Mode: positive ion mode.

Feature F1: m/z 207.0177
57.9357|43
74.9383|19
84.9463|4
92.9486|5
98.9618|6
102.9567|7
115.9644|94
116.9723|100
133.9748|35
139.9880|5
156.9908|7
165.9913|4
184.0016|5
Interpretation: Reads as inorganic or metal-containing ion. Estimated probability 0.80. Retention time: 10.4 min. CE 60.

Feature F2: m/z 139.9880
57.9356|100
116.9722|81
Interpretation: Reads as inorganic or metal-containing ion. Estimated probability 0.80. Retention time: 10.5 min. CE 60.

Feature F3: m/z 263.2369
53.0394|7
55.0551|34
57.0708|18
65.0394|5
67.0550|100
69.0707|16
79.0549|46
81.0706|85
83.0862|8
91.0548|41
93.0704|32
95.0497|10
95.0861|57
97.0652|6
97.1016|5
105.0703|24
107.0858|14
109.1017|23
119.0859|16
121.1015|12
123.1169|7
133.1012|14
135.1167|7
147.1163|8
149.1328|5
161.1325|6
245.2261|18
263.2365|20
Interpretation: Composition C18H31O+; not identified further. Likely class: Fatty Acyls. Estimated probability 1.00. Retention time: 10.5 min. CE 60.
Peak assignments: 53.0394 C4H5+; 55.0551 C4H7+; 57.0708 C4H9+; 65.0394 C5H5+; 67.0550 C5H7+; 69.0707 C5H9+; 79.0549 C6H7+; 81.0706 C6H9+; 83.0862 C6H11+; 91.0548 C7H7+; 93.0704 C7H9+; 95.0497 C6H7O+; 95.0861 C7H11+; 97.0652 C6H9O+; 97.1016 C7H13+; 105.0703 C8H9+; 107.0858 C8H11+; 109.1017 C8H13+; 119.0859 C9H11+; 121.1015 C9H13+; 123.1169 C9H15+; 133.1012 C10H13+; 135.1167 C10H15+; 149.1328 C11H17+; 161.1325 C12H17+; 263.2365 C18H31O+ (precursor)

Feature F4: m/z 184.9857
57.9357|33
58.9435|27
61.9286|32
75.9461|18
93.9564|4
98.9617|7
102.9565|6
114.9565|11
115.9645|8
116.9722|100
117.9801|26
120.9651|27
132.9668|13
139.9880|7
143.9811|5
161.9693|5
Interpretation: Reads as inorganic or metal-containing ion. Estimated probability 0.80. Retention time: 10.7 min. CE 60.

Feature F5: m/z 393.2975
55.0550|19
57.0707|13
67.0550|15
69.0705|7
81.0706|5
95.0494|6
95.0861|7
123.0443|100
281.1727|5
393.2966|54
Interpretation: Formula candidates: C22H42NaO4+ (57% of fragment height). Top candidate: [M+Na]+ of C22H42O4. Under C22H42NaO4+: main product ions: 281.1727 C14H26NaO4+, 123.0443 C7H7O2+, 95.0861 C7H11+, 95.0494 C6H7O+, 81.0706 C6H9+, 69.0705 C5H9+, 67.0550 C5H7+, 57.0707 C4H9+, 55.0550 C4H7+. Retention time: 10.7 min. CE 60.

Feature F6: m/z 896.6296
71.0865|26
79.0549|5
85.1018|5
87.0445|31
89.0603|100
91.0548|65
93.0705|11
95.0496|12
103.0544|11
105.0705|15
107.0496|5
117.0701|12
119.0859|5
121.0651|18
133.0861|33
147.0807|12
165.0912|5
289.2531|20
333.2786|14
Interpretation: Fragments with one fitting formula: 147.0807 C10H11O+, 133.0861 C6H13O3+, 121.0651 C8H9O+, 119.0859 C9H11+, 117.0701 C9H9+, 105.0705 C8H9+, 103.0544 C8H7+, 95.0496 C6H7O+, 93.0705 C7H9+, 91.0548 C7H7+, 89.0603 C4H9O2+, 87.0445 C4H7O2+, 79.0549 C6H7+. Possible markers: 133.0861 (polyethylene glycol unit), 91.0548 (benzyl or tropylium), 89.0603 (polyethylene glycol unit). Retention time: 10.8 min. CE 60.

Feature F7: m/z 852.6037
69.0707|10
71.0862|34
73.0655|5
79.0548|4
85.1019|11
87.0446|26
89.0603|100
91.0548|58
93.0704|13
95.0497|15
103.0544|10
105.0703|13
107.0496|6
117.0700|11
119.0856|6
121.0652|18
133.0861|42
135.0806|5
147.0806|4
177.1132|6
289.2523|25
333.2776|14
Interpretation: Ion formula probably C44H86NO14+. Estimated probability 0.57. Retention time: 10.9 min. CE 60.
Chance of each structure for C44H82O14 [M+NH4]+: CCCCCCCCCCCCc1ccc(OCCOCCOCCOCCOCCOCCOCCOCCOCCOCCOCCOCCOCCO)cc1 (in silico) 0.19; not listed 0.81
Peak assignments: 69.0707 C5H9+; 71.0862 C5H11+; 73.0655 C4H9O+; 79.0548 C6H7+; 85.1019 C6H13+; 87.0446 C4H7O2+; 89.0603 C4H9O2+; 91.0548 C7H7+; 93.0704 C7H9+; 95.0497 C6H7O+; 103.0544 C8H7+; 105.0703 C8H9+; 107.0496 C7H7O+; 117.0700 C9H9+; 119.0856 C9H11+; 121.0652 C8H9O+; 133.0861 C6H13O3+; 135.0806 C9H11O+; 147.0806 C10H11O+; 177.1132 C8H17O4+

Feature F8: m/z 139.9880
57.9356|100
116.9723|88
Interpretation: Reads as inorganic or metal-containing ion. This scan alone may not settle the call. Estimated probability 0.78. Retention time: 10.9 min. CE 60.

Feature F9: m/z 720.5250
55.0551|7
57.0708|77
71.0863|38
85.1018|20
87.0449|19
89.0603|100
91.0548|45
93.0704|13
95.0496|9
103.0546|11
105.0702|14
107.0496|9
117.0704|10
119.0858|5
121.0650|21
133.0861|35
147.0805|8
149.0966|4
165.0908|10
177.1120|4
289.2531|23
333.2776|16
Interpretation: Ion C38H74NO11+, likely [M+NH4]+ of C38H70O11; structure open. Estimated probability 0.87. Retention time: 11.1 min. CE 60.
Chance of each structure for C38H70O11 [M+NH4]+: CCCCCCCCCCCCc1ccc(OCCOCCOCCOCCOCCOCCOCCOCCOCCOCCO)cc1 (in silico) 0.17; not listed 0.83
Peak assignments: 55.0551 C4H7+; 57.0708 C4H9+; 71.0863 C5H11+; 85.1018 C6H13+; 87.0449 C4H7O2+; 91.0548 C7H7+; 93.0704 C7H9+; 95.0496 C6H7O+; 103.0546 C8H7+; 105.0702 C8H9+; 107.0496 C7H7O+; 117.0704 C9H9+; 119.0858 C9H11+; 121.0650 C8H9O+; 147.0805 C10H11O+; 149.0966 C10H13O+; 165.0908 C10H13O2+; 289.2531 C20H33O+

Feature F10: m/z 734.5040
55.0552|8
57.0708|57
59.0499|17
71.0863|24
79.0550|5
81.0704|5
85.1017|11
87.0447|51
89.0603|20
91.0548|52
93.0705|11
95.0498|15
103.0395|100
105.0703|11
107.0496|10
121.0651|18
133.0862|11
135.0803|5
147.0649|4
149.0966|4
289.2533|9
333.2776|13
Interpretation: Ion C38H72NO12+, likely [M+NH4]+ of C38H68O12; structure open. Estimated probability 0.88. Retention time: 11.1 min. CE 60.
Chance of each structure for C38H68O12 [M+NH4]+: CCCCCCCCCCCCc1ccc(OCCOCCOCCOCCOCCOCCOCCOCCOCCOCC(=O)O)cc1 (in silico) 0.19; not listed 0.81
Peak assignments: 55.0552 C4H7+; 57.0708 C4H9+; 59.0499 C3H7O+; 71.0863 C5H11+; 79.0550 C6H7+; 81.0704 C6H9+; 85.1017 C6H13+; 87.0447 C4H7O2+; 89.0603 C4H9O2+; 91.0548 C7H7+; 93.0705 C7H9+; 95.0498 C6H7O+; 103.0395 C4H7O3+; 105.0703 C8H9+; 107.0496 C7H7O+; 121.0651 C8H9O+; 133.0862 C6H13O3+; 135.0803 C9H11O+; 147.0649 C6H11O4+; 149.0966 C10H13O+; 289.2533 C20H33O+

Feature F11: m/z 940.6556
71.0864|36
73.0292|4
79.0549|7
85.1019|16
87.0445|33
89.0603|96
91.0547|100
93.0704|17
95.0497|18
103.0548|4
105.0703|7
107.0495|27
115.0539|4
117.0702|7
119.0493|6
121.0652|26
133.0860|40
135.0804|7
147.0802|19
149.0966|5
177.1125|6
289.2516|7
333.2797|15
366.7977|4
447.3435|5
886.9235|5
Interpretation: Fragments with one fitting formula: 149.0966 C10H13O+, 121.0652 C8H9O+, 119.0493 C8H7O+, 117.0702 C9H9+, 107.0495 C7H7O+, 105.0703 C8H9+, 95.0497 C6H7O+, 93.0704 C7H9+, 91.0547 C7H7+, 89.0603 C4H9O2+, 87.0445 C4H7O2+, 85.1019 C6H13+, 79.0549 C6H7+. Possible markers: 91.0547 (benzyl or tropylium), 89.0603 (polyethylene glycol unit). Retention time: 11.1 min. CE 60.

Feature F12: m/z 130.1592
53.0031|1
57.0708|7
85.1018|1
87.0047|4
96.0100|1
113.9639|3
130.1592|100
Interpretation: Ion formula probably C8H20N+. Estimated probability 0.57. Retention time: 11.2 min. CE 60.
Peak assignments: 57.0708 C4H9+ (C4H11N lost); 85.1018 C6H13+ (C2H7N lost); 130.1592 C8H20N+ (precursor)

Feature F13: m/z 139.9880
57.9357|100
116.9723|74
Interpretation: Reads as inorganic or metal-containing ion. This scan alone may not settle the call. Estimated probability 0.78. Retention time: 11.2 min. CE 60.

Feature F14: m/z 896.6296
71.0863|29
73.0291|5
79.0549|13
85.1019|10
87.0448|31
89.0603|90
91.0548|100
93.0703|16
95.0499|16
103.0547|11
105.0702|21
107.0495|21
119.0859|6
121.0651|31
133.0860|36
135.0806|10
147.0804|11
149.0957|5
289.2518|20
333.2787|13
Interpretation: Fragments with one fitting formula: 135.0806 C9H11O+, 121.0651 C8H9O+, 119.0859 C9H11+, 107.0495 C7H7O+, 105.0702 C8H9+, 103.0547 C8H7+, 95.0499 C6H7O+, 93.0703 C7H9+, 91.0548 C7H7+, 89.0603 C4H9O2+, 87.0448 C4H7O2+, 85.1019 C6H13+, 79.0549 C6H7+, 71.0863 C5H11+. Possible markers: 91.0548 (benzyl or tropylium), 89.0603 (polyethylene glycol unit). Retention time: 11.2 min. CE 60.

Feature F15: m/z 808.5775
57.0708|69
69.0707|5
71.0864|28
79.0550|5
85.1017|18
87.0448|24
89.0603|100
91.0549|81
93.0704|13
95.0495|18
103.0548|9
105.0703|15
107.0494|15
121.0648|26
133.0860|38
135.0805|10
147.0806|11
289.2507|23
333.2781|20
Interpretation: Ion C42H82NO13+, likely [M+NH4]+ of C42H78O13; structure open. Estimated probability 0.77. Retention time: 11.2 min. CE 60.
Chance of each structure for C42H78O13 [M+NH4]+: CCCCCCCCCCCCc1ccc(OCCOCCOCCOCCOCCOCCOCCOCCOCCOCCOCCOCCO)cc1 (in silico) 0.15; CC(C)CCCCC(CC(C)C)c1ccc(OCCOCCOCCOCCOCCOCCOCCOCCOCCOCCOCCOCCO)cc1 0.08; not listed 0.77
Peak assignments: 57.0708 C4H9+; 69.0707 C5H9+; 71.0864 C5H11+; 79.0550 C6H7+; 85.1017 C6H13+; 87.0448 C4H7O2+; 89.0603 C4H9O2+; 91.0549 C7H7+; 93.0704 C7H9+; 95.0495 C6H7O+; 103.0548 C8H7+; 105.0703 C8H9+; 107.0494 C7H7O+; 121.0648 C8H9O+; 133.0860 C6H13O3+; 135.0805 C9H11O+; 147.0806 C10H11O+

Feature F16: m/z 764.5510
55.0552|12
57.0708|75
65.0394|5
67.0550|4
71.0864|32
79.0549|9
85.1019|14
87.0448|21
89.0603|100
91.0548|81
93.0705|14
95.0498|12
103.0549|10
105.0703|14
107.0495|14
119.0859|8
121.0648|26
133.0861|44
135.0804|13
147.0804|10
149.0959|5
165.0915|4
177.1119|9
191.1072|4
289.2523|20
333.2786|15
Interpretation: Ion C40H78NO12+, likely [M+NH4]+ of C40H74O12; structure open. Estimated probability 0.90. Retention time: 11.3 min. CE 60.
Chance of each structure for C40H74O12 [M+NH4]+: CCCCCCCCCCCCc1ccc(OCCOCCOCCOCCOCCOCCOCCOCCOCCOCCOCCO)cc1 (in silico) 0.15; not listed 0.85
Peak assignments: 55.0552 C4H7+; 57.0708 C4H9+; 65.0394 C5H5+; 67.0550 C5H7+; 71.0864 C5H11+; 79.0549 C6H7+; 85.1019 C6H13+; 87.0448 C4H7O2+; 89.0603 C4H9O2+; 91.0548 C7H7+; 93.0705 C7H9+; 95.0498 C6H7O+; 103.0549 C8H7+; 105.0703 C8H9+; 107.0495 C7H7O+; 119.0859 C9H11+; 121.0648 C8H9O+; 133.0861 C6H13O3+; 135.0804 C9H11O+; 147.0804 C10H11O+; 149.0959 C10H13O+; 165.0915 C10H13O2+; 191.1072 C12H15O2+

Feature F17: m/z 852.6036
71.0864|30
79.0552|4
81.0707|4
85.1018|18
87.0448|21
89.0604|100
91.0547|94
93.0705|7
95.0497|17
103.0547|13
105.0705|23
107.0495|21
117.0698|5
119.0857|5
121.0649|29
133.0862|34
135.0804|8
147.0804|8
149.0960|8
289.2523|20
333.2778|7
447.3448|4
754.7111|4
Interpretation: Ion formula probably C44H86NO14+. Estimated probability 0.57. Retention time: 11.3 min. CE 60.
Chance of each structure for C44H82O14 [M+NH4]+: CCCCCCCCCCCCc1ccc(OCCOCCOCCOCCOCCOCCOCCOCCOCCOCCOCCOCCOCCO)cc1 (in silico) 0.19; not listed 0.81
Peak assignments: 71.0864 C5H11+; 79.0552 C6H7+; 81.0707 C6H9+; 85.1018 C6H13+; 87.0448 C4H7O2+; 89.0604 C4H9O2+; 91.0547 C7H7+; 93.0705 C7H9+; 95.0497 C6H7O+; 103.0547 C8H7+; 105.0705 C8H9+; 107.0495 C7H7O+; 117.0698 C9H9+; 119.0857 C9H11+; 121.0649 C8H9O+; 133.0862 C6H13O3+; 135.0804 C9H11O+; 147.0804 C10H11O+; 149.0960 C10H13O+

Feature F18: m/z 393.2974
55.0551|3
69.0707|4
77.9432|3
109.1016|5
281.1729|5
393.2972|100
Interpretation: Ion formula probably C22H42NaO4+. Estimated probability 0.77. Retention time: 11.3 min. CE 60.
Chance of each structure for C22H42O4 [M+Na]+: Di(2-ethylhexyl) adipate, CCCCC(CC)COC(=O)CCCCC(=O)OCC(CC)CCCC 0.38; diethyl octadecanedioate, CCOC(=O)CCCCCCCCCCCCCCCCC(=O)OCC 0.07; 10-acetyloxyoctadecyl acetate, CCCCCCCCC(CCCCCCCCCOC(C)=O)OC(C)=O 0.05; not listed 0.50
Peak assignments: 55.0551 C4H7+; 69.0707 C5H9+; 109.1016 C8H13+; 281.1729 C14H26NaO4+; 393.2972 C22H42NaO4+ (precursor)

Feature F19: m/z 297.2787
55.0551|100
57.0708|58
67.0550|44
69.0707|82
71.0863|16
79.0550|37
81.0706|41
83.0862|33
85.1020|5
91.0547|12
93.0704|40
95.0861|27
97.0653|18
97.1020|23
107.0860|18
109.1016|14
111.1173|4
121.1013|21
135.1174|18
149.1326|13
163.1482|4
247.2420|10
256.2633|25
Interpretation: Tentatively the lipid FA 18:1 methyl ester (C19H36O2, [M+H]+). Estimated probability 0.63. Retention time: 11.3 min. CE 60.
Peak assignments: 55.0551 C4H7+; 57.0708 C4H9+; 67.0550 C5H7+; 69.0707 C5H9+; 71.0863 C5H11+; 79.0550 C6H7+; 81.0706 C6H9+; 83.0862 C6H11+; 85.1020 C6H13+; 91.0547 C7H7+; 93.0704 C7H9+; 95.0861 C7H11+; 97.0653 C6H9O+; 97.1020 C7H13+; 107.0860 C8H11+; 109.1016 C8H13+; 111.1173 C8H15+; 121.1013 C9H13+; 135.1174 C10H15+; 149.1326 C11H17+; 163.1482 C12H19+

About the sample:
Source: Rattus norvegicus
Acquired on: Thermo Q Exactive Orbitrap
Time: 2 weeks
Treatment: Rhododendron molle extract
Health: CCl4-induced liver fibrosis
Dose: 0.07875 g/kg body weight
Material: feces
Title: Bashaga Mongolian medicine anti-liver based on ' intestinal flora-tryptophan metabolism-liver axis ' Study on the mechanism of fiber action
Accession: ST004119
